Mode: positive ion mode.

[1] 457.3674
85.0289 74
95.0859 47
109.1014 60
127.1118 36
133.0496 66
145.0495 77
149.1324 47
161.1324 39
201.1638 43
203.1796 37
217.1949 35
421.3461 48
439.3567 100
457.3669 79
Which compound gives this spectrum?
Mass differences fit H2O to 439.3567, 2 H2O to 421.3461. By mass alone: 149.1324 C11H17+, 133.0496 C5H9O4+, 127.1118 C8H15O+, 109.1014 C8H13+, 95.0859 C7H11+, 85.0289 C4H5O2+. Elutes at 371 s.

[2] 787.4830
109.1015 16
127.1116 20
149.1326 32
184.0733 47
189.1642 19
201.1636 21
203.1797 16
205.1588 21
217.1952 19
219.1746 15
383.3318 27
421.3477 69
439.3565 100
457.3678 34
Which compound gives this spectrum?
By mass alone: 149.1326 C11H17+, 127.1116 C8H15O+, 109.1015 C8H13+. Elutes at 371 s.

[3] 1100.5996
128.0706 38 C6H10NO2+
188.0922 8 C8H14NO4+
296.1130 7 C14H18NO6+
314.1228 18 C14H20NO7+
332.1337 35 C14H22NO8+
458.1651 12 C20H28NO11+
464.1757 40 C19H30NO12+
476.1732 9
494.1867 72 C20H32NO13+
590.2101 9
626.2287 100 C25H40NO17+
644.2387 6 C25H42NO18+
1082.5846 8
1100.5883 6 C55H90NO21+ (precursor)
What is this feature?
Best ion formula, uncertain: C55H90NO21+. Estimated probability 0.79. Elutes at 373 s.

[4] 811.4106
85.0289 34 C4H5O2+
85.0653 14 C5H9O+
97.0288 30 C5H5O2+
105.0185 42 C3H5O4+
127.0391 65
145.0495 37
201.1635 20
231.0497 27 C9H11O7+
273.0600 26 C11H13O8+
295.2419 100 C22H31+
313.2520 28 C22H33O+
377.2836 33 C27H37O+
395.2944 40 C27H39O2+
413.3041 18 C27H41O3+
Identity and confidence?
Best ion formula, uncertain: C41H63O16+. Estimated probability 0.79. Elutes at 379 s.

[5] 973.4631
85.0288 22 C4H5O2+
85.0653 10 C5H9O+
97.0288 31 C5H5O2+
105.0185 20 C3H5O4+
127.0390 78
145.0495 87
201.1633 18
231.0497 90 C9H11O7+
249.0602 100 C9H13O8+
295.2416 83 C22H31+
313.2523 19 C22H33O+
377.2834 35 C27H37O+
395.2935 41 C27H39O2+
413.3025 16
Which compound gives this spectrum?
Likely formula C47H72O21 ([M+H]+, ion C47H73O21+). Class: Steroids and steroid derivatives. Estimated probability 0.83. Elutes at 381 s.

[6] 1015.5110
83.0497 100 C5H7O+
95.0857 12 C7H11+
109.1013 15 C8H13+
159.1166 12
187.1482 16
241.1954 11 C18H25+
281.2251 18
299.2365 22 C21H31O+
339.2680 20 C24H35O+
375.2892 98 C24H39O3+
419.3302 15 C30H43O+
437.3410 34 C30H45O2+
455.3539 22 C30H47O3+
473.3621 44 C30H49O4+
Which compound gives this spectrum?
Best ion formula, uncertain: C50H79O21+. Estimated probability 0.77. Elutes at 383 s.

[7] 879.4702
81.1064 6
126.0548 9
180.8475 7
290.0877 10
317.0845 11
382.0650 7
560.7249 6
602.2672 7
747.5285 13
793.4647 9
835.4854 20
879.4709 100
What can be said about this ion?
Composition C44H72NaO16+; not identified further. This scan alone may not settle the call. Elutes at 390 s.

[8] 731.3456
201.0366 4 C6H10NaO6+
347.0956 11 C12H20NaO10+
363.0899 17 C12H20NaO11+
365.1034 4
421.1305 4 C15H26NaO12+
493.1555 14 C20H29O14+
535.1996 4 C21H36NaO14+
563.2323 11
603.2625 11 C26H44NaO14+
605.2411 100 C25H42NaO15+
644.3024 6
645.2722 98 C28H46NaO15+ (loss of C5H10O)
713.3336 15 C33H54NaO15+ (loss of H2O)
731.3448 39 C33H56NaO16+ (precursor)
Best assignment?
Best ion formula, uncertain: C33H56NaO16+. Estimated probability 0.69. Elutes at 391 s.

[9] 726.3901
85.0290 17 C4H5O2+
91.0394 19 C3H7O3+
93.0705 15 C7H9+
109.1013 26 C8H13+
121.1014 21
133.1012 14
147.1168 16
149.1326 14 C11H17+
163.0601 14 C6H11O5+
173.1171 25
229.1433 100 C12H21O4+
241.1947 23 C18H25+
259.2053 63 C18H27O+
351.2528 84 C21H35O4+
What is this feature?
Best ion formula, uncertain: C33H60NO16+. Estimated probability 0.59. Elutes at 392 s.

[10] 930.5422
85.0289 59 C4H5O2+
97.0288 43 C5H5O2+
109.1015 33 C8H13+
115.0392 26 C5H7O3+
127.0392 39
133.0496 55 C5H9O4+
145.0495 100
151.1117 18 C10H15O+
163.0601 48 C6H11O5+
259.0808 16 C11H15O7+
273.2215 18 C19H29O+
295.1013 20 C11H19O9+
421.3467 54 C30H45O+
439.3568 99 C30H47O2+
Which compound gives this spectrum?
Tentatively CC1(C)CCC2(C(=O)O)CCC3(C)C(=CCC4C5(C)CCC(OC6OC(COC7OCC(O)C(O)C7O)C(O)C(O)C6OC6OC(CO)C(O)C(O)C6O)C(C)(C)C5CCC43C)C2C1 or a related isomer (C47H76O17, [M+NH4]+). Class: Prenol lipids. Estimated probability 0.52. Elutes at 394 s.

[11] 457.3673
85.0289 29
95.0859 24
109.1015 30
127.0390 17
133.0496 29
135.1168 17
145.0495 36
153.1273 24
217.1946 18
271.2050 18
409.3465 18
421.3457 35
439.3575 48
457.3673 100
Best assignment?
Mass differences fit H2O to 439.3575, 2 H2O to 421.3457. By mass alone: 153.1273 C10H17O+, 133.0496 C5H9O4+, 109.1015 C8H13+, 95.0859 C7H11+, 85.0289 C4H5O2+. Elutes at 401 s.

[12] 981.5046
85.0289 51 C4H5O2+
97.0288 48 C5H5O2+
105.0185 67 C3H5O4+
109.0287 24 C6H5O2+
127.0390 100
145.0495 66
201.1637 20
231.0498 51 C9H11O7+
249.0603 18 C9H13O8+
273.0602 27 C11H13O8+
363.3042 34 C27H39+
403.3357 28 C30H43+
421.3460 75 C30H45O+
439.3568 31 C30H47O2+
Best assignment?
Best ion formula, uncertain: C50H77O19+. Estimated probability 0.87. Elutes at 406 s.

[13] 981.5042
85.0289 50 C4H5O2+
97.0288 34 C5H5O2+
105.0186 66 C3H5O4+
109.0287 24 C6H5O2+
127.0391 100
145.0495 53
159.0289 14 C6H7O5+
231.0499 47 C9H11O7+
249.0599 17 C9H13O8+
273.0603 26 C11H13O8+
363.3045 26 C27H39+
403.3357 21 C30H43+
421.3462 64 C30H45O+
439.3569 28 C30H47O2+
What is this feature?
Best ion formula, uncertain: C50H77O19+. Estimated probability 0.87. Elutes at 407 s.

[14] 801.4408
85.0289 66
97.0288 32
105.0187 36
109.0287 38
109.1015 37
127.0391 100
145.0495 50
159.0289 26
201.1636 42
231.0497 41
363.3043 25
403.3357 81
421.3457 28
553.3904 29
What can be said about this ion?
By mass alone: 159.0289 C6H7O5+, 109.1015 C8H13+, 109.0287 C6H5O2+, 105.0187 C3H5O4+, 97.0288 C5H5O2+, 85.0289 C4H5O2+. Elutes at 407 s.

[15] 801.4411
85.0289 53 C4H5O2+
95.0860 29 C7H11+
97.0288 34 C5H5O2+
105.0185 29 C3H5O4+
109.0288 36 C6H5O2+
109.1013 35 C8H13+
127.0391 92
145.0496 38
201.1636 50
231.0498 56 C9H11O7+
363.3044 30 C27H39+
403.3356 100 C30H43+
421.3478 34 C30H45O+
553.3886 28 C35H53O5+
What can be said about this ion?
Best ion formula, uncertain: C44H65O13+. Another ion of the same compound would help confirm this. Estimated probability 0.89. Elutes at 408 s.

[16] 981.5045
85.0289 29 C4H5O2+
97.0288 44 C5H5O2+
105.0185 31 C3H5O4+
127.0391 100
145.0495 84
201.1638 25
215.1796 18 C16H23+
231.0498 95 C9H11O7+
249.0603 87 C9H13O8+
363.3041 32 C27H39+
403.3358 41 C30H43+
421.3459 81 C30H45O+
439.3567 30 C30H47O2+
981.5079 45 C50H77O19+ (precursor)
Best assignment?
Best ion formula, uncertain: C50H77O19+. Estimated probability 0.87. Elutes at 409 s.

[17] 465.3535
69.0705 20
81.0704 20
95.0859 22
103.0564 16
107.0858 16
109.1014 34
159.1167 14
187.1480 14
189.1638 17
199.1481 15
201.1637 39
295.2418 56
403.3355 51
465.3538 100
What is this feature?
By mass alone: 109.1014 C8H13+, 107.0858 C8H11+, 95.0859 C7H11+, 81.0704 C6H9+, 69.0705 C5H9+. Elutes at 409 s.

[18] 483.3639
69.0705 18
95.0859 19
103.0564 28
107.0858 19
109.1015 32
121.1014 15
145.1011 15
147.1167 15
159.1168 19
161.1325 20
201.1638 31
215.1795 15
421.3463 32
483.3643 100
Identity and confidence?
Ranked ion formulas (unconfirmed): C35H47O+, score 0.67. Assuming C35H47O+: peaks explained: 215.1795 C16H23+, 109.1015 C8H13+, 107.0858 C8H11+, 95.0859 C7H11+, 69.0705 C5H9+. Elutes at 410 s.

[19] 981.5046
85.0289 28 C4H5O2+
97.0288 43 C5H5O2+
105.0187 26 C3H5O4+
127.0391 91
145.0495 95
201.1635 25
215.1795 20 C16H23+
231.0498 100 C9H11O7+
249.0604 93 C9H13O8+
363.3039 30 C27H39+
403.3357 44 C30H43+
421.3460 81 C30H45O+
439.3575 21 C30H47O2+
981.5063 21 C50H77O19+ (precursor)
Best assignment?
Best ion formula, uncertain: C50H77O19+. Estimated probability 0.87. Elutes at 410 s.

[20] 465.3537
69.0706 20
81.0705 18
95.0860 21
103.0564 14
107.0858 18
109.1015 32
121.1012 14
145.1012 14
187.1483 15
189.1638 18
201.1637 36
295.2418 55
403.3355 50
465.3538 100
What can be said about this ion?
By mass alone: 109.1015 C8H13+, 107.0858 C8H11+, 95.0860 C7H11+, 81.0705 C6H9+, 69.0706 C5H9+. Elutes at 410 s.

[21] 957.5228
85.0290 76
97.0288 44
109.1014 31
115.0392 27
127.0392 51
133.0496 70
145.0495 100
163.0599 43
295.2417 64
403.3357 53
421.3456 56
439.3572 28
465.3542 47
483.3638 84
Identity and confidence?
Likely formula C48H74O18 ([M+NH4]+, ion C48H78NO18+). The selected precursor is its M+1 isotope peak. Estimated probability 0.78. Elutes at 410 s.

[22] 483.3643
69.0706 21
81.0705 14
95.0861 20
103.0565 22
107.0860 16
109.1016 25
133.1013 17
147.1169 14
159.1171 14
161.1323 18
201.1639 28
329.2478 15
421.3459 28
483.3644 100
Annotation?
By mass alone: 109.1016 C8H13+, 107.0860 C8H11+, 95.0861 C7H11+, 81.0705 C6H9+, 69.0706 C5H9+. Elutes at 411 s.

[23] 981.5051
85.0289 51 C4H5O2+
97.0288 46 C5H5O2+
105.0186 58 C3H5O4+
109.0288 17 C6H5O2+
127.0391 100
145.0496 74
201.1636 21
231.0499 75 C9H11O7+
249.0604 46 C9H13O8+
273.0602 19 C11H13O8+
363.3038 31 C27H39+
403.3351 37 C30H43+
421.3462 75 C30H45O+
439.3563 30 C30H47O2+
Which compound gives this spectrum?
Best ion formula, uncertain: C50H77O19+. Estimated probability 0.87. Elutes at 411 s.

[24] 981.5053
85.0290 56 C4H5O2+
97.0289 47 C5H5O2+
105.0186 68 C3H5O4+
109.0288 22 C6H5O2+
127.0391 100
145.0495 74
201.1637 19
213.0395 17 C9H9O6+
231.0497 57 C9H11O7+
249.0602 34 C9H13O8+
363.3042 33 C27H39+
403.3358 31 C30H43+
421.3462 77 C30H45O+
439.3576 32 C30H47O2+
Identity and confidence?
Best ion formula, uncertain: C50H77O19+. Estimated probability 0.87. Elutes at 412 s.

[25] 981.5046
85.0289 49 C4H5O2+
97.0288 42 C5H5O2+
105.0185 64 C3H5O4+
109.0287 19 C6H5O2+
109.1015 20 C8H13+
127.0391 100
145.0495 82
231.0500 71 C9H11O7+
249.0601 32 C9H13O8+
273.0616 19 C11H13O8+
363.3041 35 C27H39+
403.3347 36 C30H43+
421.3462 76 C30H45O+
439.3572 32 C30H47O2+
What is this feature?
Best ion formula, uncertain: C50H77O19+. Estimated probability 0.87. Elutes at 414 s.

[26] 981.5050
85.0290 39 C4H5O2+
97.0288 48 C5H5O2+
105.0186 59 C3H5O4+
109.0286 20 C6H5O2+
109.1014 16 C8H13+
127.0391 100
145.0496 67
231.0499 58 C9H11O7+
249.0605 35 C9H13O8+
273.0602 24 C11H13O8+
363.3038 30 C27H39+
403.3354 26 C30H43+
421.3460 77 C30H45O+
439.3573 31 C30H47O2+
Best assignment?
Best ion formula, uncertain: C50H77O19+. Estimated probability 0.87. Elutes at 415 s.

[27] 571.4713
57.0707 16 C4H9+
67.0549 18 C5H7+
69.0705 32 C5H9+
81.0704 24 C6H9+
83.0860 37 C6H11+
93.0703 24 C7H9+
95.0859 25 C7H11+
97.1016 33 C7H13+
107.0858 17 C8H11+
109.1014 21 C8H13+
121.1013 26
135.1167 20
421.3467 26
571.4725 100 C37H63O4+ (precursor)
What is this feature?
Best ion formula, uncertain: C37H63O4+. Elutes at 415 s.

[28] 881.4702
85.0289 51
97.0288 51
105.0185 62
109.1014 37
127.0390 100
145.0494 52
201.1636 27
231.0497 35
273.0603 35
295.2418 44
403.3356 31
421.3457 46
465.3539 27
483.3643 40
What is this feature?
By mass alone: 109.1014 C8H13+, 105.0185 C3H5O4+, 97.0288 C5H5O2+, 85.0289 C4H5O2+. Elutes at 416 s.

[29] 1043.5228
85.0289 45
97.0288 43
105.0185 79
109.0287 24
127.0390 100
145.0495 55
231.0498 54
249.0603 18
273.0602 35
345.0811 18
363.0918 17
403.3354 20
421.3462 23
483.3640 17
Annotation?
By mass alone: 109.0287 C6H5O2+, 105.0185 C3H5O4+, 97.0288 C5H5O2+, 85.0289 C4H5O2+. Elutes at 416 s.

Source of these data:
Organism or sample type: Thalictrum dioicum
MS platform: Orbitrap Fusion
Sample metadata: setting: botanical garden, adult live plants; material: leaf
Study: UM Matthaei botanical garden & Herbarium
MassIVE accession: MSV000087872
